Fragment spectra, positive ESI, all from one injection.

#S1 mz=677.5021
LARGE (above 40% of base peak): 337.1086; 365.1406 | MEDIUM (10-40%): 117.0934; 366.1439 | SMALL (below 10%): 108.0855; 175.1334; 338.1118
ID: Best ion formula, uncertain: C37H70N2NaO7+. A better scan would help confirm this. Observed at 539 s.

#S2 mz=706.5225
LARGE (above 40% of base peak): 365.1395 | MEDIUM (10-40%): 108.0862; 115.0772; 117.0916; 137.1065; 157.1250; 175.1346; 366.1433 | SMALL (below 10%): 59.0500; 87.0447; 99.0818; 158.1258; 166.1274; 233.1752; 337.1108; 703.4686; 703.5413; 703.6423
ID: Best ion formula, uncertain: C41H73NO6P+. This ion alone may not settle the call. Observed at 550 s.

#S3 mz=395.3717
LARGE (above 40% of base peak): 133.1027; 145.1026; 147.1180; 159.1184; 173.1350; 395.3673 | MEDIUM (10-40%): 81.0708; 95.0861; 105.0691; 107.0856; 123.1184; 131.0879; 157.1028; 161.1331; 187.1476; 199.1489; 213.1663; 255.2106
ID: Peaks explained: 159.1184 C12H15+, 147.1180 C11H15+, 145.1026 C11H13+, 133.1027 C10H13+. Best ion formula, uncertain: C29H47+. Observed at 553 s.
Structure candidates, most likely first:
- Ikshusterol, CCC(CCC(C)C1CCC2C3C(O)C=C4CC(O)CCC4(C)C3CCC12C)C(C)C as [M+H-2H2O]+ (0.19)
- Stigmast-4-ene-3,6-diol, CCC(CCC(C)C1CCC2C3CC(O)C4=CC(O)CCC4(C)C3CCC12C)C(C)C as [M+H-2H2O]+ (0.04)
- CCC(CCC(C)C1CCC2C3C=CC4=CC=CCC4(C)C3CCC12C)C(C)C as [M+H]+ (0.04)
- none of these (0.73)

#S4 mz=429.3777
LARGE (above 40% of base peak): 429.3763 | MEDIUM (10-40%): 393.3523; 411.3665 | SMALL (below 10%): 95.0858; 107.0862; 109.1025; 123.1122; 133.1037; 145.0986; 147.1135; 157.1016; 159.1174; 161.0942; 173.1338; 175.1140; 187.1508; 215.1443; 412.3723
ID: Mass differences fit H2O to 411.3665. Ion formula C29H49O2+; adduct and structure open. A better scan would help confirm this. Observed at 562 s.

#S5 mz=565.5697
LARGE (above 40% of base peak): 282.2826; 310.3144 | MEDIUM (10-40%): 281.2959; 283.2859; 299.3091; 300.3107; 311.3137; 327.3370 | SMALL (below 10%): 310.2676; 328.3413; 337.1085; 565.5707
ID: Fragment formulas: 310.3144 C20H40NO+, 299.3091 C18H39N2O+, 282.2826 C18H36NO+. [M+H]+ of C36H72N2O2; probably N-[2-(hexadecanoylamino)ethyl]octadecanamide, CCCCCCCCCCCCCCCCCC(=O)NCCNC(=O)CCCCCCCCCCCCCCC or a near isomer. Observed at 563 s.
Structure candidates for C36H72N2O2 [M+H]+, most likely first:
- N-[2-(hexadecanoylamino)ethyl]octadecanamide, CCCCCCCCCCCCCCCCCC(=O)NCCNC(=O)CCCCCCCCCCCCCCC (0.72)
- none of these (0.28)

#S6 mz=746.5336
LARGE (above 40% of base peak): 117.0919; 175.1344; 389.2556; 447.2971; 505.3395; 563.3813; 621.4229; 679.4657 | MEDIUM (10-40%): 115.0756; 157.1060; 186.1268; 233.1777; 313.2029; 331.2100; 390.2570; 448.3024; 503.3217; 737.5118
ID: No formula scored well. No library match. Observed at 564 s.

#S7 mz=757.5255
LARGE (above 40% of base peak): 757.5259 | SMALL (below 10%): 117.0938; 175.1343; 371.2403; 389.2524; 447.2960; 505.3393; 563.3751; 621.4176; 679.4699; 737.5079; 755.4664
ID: Best ion formula, uncertain: C42H75N2NaO6P+. This ion alone may not settle the call. Observed at 564 s.

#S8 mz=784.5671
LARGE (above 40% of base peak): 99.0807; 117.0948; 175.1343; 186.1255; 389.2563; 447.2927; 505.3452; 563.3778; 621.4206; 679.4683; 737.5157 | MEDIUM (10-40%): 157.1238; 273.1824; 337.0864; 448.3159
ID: Best ion formula, uncertain: C44H83NO6PS+. A better scan would help confirm this. Observed at 574 s.

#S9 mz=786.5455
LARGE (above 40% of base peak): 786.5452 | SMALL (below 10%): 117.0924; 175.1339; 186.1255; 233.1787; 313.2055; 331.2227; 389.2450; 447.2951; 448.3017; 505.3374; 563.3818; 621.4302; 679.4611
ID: Best ion formula, uncertain: C44H78NNaO7P+. This ion alone may not settle the call. Observed at 576 s.

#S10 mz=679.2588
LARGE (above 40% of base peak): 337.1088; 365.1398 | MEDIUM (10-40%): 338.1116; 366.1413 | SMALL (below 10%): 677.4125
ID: Ranked ion formulas (unconfirmed): C33H43O15+ (score 0.23, explains 90%). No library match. Observed at 586 s.

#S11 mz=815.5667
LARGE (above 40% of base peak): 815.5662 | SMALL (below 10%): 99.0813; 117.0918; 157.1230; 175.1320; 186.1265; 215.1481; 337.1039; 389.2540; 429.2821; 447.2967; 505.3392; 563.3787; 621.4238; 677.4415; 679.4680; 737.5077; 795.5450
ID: Best ion formula, uncertain: C46H81NaO8P+. This ion alone may not settle the call. Observed at 587 s.

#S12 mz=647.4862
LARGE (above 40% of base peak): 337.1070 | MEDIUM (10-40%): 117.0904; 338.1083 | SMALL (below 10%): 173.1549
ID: Best ion formula, uncertain: C37H68NaO7+. This ion alone may not settle the call. Observed at 604 s.

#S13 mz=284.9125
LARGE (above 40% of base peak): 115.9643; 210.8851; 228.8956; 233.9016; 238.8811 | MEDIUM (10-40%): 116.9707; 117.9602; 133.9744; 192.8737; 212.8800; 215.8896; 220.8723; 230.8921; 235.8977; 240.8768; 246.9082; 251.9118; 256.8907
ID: Reads as inorganic or metal-containing ion. Observed at 615 s.

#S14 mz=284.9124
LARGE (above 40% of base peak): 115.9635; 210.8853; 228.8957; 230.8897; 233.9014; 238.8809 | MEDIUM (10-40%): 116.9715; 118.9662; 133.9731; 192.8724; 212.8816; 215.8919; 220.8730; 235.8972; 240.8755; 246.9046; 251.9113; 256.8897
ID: Reads as inorganic or metal-containing ion. Observed at 646 s.

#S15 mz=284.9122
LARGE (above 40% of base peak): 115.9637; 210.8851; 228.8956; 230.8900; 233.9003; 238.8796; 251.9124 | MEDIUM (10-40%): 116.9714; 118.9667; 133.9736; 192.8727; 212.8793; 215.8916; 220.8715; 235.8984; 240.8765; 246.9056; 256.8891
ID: Reads as inorganic or metal-containing ion. Observed at 676 s.

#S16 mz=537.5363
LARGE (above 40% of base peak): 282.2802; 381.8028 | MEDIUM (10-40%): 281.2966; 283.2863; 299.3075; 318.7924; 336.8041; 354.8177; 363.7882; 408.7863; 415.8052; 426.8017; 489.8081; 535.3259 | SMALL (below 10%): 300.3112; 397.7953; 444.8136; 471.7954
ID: Tentatively N-[2-(hexadecanoylamino)ethyl]hexadecanamide, CCCCCCCCCCCCCCCC(=O)NCCNC(=O)CCCCCCCCCCCCCCC or a related isomer (C34H68N2O2, [M+H]+). Much of the strong signal is not assigned to this ion. Observed at 678 s.

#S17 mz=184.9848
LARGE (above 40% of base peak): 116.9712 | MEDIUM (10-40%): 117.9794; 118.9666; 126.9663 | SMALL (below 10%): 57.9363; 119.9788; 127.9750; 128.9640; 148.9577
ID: Reads as inorganic or metal-containing ion. Observed at 706 s.

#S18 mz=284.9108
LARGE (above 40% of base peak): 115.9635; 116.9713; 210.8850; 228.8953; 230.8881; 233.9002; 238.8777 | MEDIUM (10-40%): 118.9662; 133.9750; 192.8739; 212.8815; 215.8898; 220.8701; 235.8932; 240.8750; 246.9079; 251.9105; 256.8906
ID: Reads as inorganic or metal-containing ion. Observed at 707 s.

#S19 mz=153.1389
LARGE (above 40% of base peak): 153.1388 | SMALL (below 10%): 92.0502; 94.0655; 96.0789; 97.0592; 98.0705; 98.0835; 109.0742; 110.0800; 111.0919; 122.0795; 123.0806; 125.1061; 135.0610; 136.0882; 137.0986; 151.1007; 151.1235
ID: Mass differences fit C3H6 to 111.0919, C3H9N to 94.0655. Ion formula C9H17N2+; adduct and structure open. A better scan would help confirm this. Observed at 730 s.

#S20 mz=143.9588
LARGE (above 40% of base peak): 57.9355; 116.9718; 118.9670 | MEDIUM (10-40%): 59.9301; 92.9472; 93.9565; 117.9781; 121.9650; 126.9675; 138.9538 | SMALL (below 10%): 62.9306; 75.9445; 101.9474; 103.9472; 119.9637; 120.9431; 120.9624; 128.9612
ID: Reads as inorganic or metal-containing ion. Observed at 731 s.

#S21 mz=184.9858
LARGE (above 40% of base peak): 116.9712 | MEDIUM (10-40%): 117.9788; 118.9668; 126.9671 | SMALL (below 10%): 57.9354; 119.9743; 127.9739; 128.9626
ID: Reads as inorganic or metal-containing ion. Observed at 732 s.

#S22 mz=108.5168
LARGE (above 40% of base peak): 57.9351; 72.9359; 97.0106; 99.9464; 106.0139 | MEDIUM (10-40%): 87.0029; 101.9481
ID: Reads as inorganic or metal-containing ion. A better scan would help confirm this. Observed at 733 s.

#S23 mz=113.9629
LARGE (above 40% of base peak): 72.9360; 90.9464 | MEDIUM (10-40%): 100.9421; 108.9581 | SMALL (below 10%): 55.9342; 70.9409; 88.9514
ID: Reads as inorganic or metal-containing ion. Observed at 743 s.

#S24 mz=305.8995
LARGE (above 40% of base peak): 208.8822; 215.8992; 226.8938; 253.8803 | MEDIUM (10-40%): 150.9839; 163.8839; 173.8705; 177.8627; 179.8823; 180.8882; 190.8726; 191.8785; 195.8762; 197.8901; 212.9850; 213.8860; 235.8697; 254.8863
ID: Reads as inorganic or metal-containing ion. Observed at 743 s.

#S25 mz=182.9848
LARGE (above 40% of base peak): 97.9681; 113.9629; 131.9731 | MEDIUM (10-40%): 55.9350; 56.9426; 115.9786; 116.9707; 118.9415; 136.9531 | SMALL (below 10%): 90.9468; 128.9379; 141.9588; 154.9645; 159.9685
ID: Reads as inorganic or metal-containing ion. Observed at 743 s.

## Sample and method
Organism: Homo sapiens
MS platform: maXis
Preparation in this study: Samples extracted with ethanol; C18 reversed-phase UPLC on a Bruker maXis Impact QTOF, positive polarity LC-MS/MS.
This injection: material: skin swab; method: C18 RP-UPLC maXis Impact positive mode; clinical group: healthy late preterm infant
